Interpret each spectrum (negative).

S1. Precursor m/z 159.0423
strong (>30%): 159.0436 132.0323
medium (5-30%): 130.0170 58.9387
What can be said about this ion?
Ion formula probably C6H3N6-. Eluted at 10.0 min. CE 40.

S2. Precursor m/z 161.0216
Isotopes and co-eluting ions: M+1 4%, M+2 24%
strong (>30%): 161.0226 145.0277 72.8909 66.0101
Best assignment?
Ion formula probably C5HN6O-. This scan alone may not settle the call. Eluted at 10.0 min. CE 40.

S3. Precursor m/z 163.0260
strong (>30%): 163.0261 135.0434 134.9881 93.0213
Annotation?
Ion formula probably C6H3N4O2-. Another ion of the same compound would help confirm this. Some main peaks are unassigned, so the spectrum may be mixed. The spectrum may be mixed. Eluted at 10.0 min. CE 40.

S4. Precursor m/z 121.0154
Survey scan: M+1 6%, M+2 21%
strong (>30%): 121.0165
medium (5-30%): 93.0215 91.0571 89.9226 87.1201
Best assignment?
Ion formula probably C4HN4O-. This scan alone may not settle the call. Eluted at 10.0 min. CE 40.

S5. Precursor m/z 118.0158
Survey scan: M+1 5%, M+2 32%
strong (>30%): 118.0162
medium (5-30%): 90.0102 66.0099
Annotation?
C4N5-; most likely C4HN5 as [M-H]-. No structure assigned. Eluted at 10.0 min. CE 40.

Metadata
Acquired on: Thermo Orbitrap Exploris 120
Run type: pooled QC
Sample: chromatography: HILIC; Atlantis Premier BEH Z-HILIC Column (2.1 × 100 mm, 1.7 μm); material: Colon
Title: Metabolic Flux Analysis of Glycolysis and the Pentose Phosphate Pathway Using U-¹³C-Glucose Stable Isotope Tracing in WT type and TIGAR-knockout HIEC-6 cells
